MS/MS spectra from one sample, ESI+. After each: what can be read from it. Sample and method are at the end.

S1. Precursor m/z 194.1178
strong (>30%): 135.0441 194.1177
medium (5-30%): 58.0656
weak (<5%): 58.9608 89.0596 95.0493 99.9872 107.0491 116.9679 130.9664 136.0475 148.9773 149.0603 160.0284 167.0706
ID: [M]+ of C11H16NO2; best candidate, uncertain: (4-carboxyphenyl)methyl-trimethylazanium, C[N+](C)(C)Cc1ccc(C(=O)O)cc1. (p = 0.56). tR 11.1 min.
Assigned peaks: 58.0656 = C3H8N+; 95.0493 = C6H7O+; 135.0441 = C8H7O2+; 194.1177 = C11H16NO2+ (precursor)
Chance of each structure for C11H16NO2 [M]+: (4-carboxyphenyl)methyl-trimethylazanium, C[N+](C)(C)Cc1ccc(C(=O)O)cc1, p=0.56; (3-carboxyphenyl)methyl-trimethylazanium, C[N+](C)(C)Cc1cccc(C(=O)O)c1, p=0.06; other, p=0.38

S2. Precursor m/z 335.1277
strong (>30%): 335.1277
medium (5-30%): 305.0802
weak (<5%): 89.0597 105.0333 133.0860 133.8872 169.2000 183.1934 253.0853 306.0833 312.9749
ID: Tentatively Isopongaflavone, COc1cc2c(c3oc(-c4ccccc4)cc(=O)c13)C=CC(C)(C)O2 or a related isomer (C21H18O4, [M+H]+). (p = 0.60). tR 11.1 min.
Assigned peaks: 105.0333 = C7H5O+; 253.0853 = C16H13O3+; 305.0802 = C19H13O4+; 335.1277 = C21H19O4+ (precursor)
Chance of each structure for C21H18O4 [M+H]+: Isopongaflavone, COc1cc2c(c3oc(-c4ccccc4)cc(=O)c13)C=CC(C)(C)O2, p=0.05; pongaflavone, COc1c(-c2ccccc2)oc2c3c(ccc2c1=O)OC(C)(C)C=C3, p=0.05; other, p=0.90

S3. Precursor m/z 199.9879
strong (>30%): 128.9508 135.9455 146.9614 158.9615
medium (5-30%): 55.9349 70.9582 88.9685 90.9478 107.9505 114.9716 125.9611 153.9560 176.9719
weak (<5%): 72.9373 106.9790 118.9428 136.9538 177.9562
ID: Likely inorganic or metal-containing ion. (p = 0.80). tR 11.1 min.

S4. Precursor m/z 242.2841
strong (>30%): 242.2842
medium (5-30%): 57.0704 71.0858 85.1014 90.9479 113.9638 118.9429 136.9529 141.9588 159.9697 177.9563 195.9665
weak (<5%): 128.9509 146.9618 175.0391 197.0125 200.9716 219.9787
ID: Ion formula C16H36N+; adduct and structure open. tR 11.3 min.

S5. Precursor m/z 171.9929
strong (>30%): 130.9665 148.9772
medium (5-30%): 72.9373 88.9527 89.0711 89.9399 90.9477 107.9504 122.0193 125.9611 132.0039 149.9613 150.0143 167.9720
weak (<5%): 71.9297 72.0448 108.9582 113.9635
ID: Likely inorganic or metal-containing ion. (p = 0.80). tR 11.3 min.

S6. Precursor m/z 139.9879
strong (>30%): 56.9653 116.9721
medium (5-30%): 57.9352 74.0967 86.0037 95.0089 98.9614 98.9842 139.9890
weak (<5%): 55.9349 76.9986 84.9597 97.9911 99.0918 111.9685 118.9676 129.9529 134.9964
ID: Likely inorganic or metal-containing ion. (p = 0.80). tR 11.2 min.

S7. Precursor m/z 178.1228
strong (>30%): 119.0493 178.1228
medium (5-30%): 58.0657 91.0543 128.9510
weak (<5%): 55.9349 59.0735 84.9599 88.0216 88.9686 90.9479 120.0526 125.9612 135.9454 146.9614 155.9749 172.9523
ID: [M]+ of C11H16NO; best candidate, uncertain: trimethyl(phenacyl)azanium, C[N+](C)(C)CC(=O)c1ccccc1. (p = 0.60). tR 11.1 min.
Assigned peaks: 58.0657 = C3H8N+; 91.0543 = C7H7+; 119.0493 = C8H7O+; 178.1228 = C11H16NO+ (precursor)
Chance of each structure for C11H16NO [M]+: trimethyl(phenacyl)azanium, C[N+](C)(C)CC(=O)c1ccccc1, p=0.60; other, p=0.40

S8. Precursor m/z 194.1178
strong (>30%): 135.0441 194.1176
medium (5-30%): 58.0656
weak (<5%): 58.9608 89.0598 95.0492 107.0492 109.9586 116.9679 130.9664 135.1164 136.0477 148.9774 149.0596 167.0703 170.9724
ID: [M]+ of C11H16NO2; best candidate, uncertain: (4-carboxyphenyl)methyl-trimethylazanium, C[N+](C)(C)Cc1ccc(C(=O)O)cc1. (p = 0.56). tR 11.3 min.
Assigned peaks: 58.0656 = C3H8N+; 95.0492 = C6H7O+; 107.0492 = C7H7O+; 135.0441 = C8H7O2+; 194.1176 = C11H16NO2+ (precursor)
Chance of each structure for C11H16NO2 [M]+: (4-carboxyphenyl)methyl-trimethylazanium, C[N+](C)(C)Cc1ccc(C(=O)O)cc1, p=0.56; (3-carboxyphenyl)methyl-trimethylazanium, C[N+](C)(C)Cc1cccc(C(=O)O)c1, p=0.06; other, p=0.38

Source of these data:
Acquired on: Q-Exactive plus
Preparation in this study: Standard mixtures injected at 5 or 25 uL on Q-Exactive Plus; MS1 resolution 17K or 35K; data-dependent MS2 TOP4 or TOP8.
This injection: dose: concentration level 1; method: MS1 resolution 35K, TOP4; material: NIH standard mixture; run type: standard
Title: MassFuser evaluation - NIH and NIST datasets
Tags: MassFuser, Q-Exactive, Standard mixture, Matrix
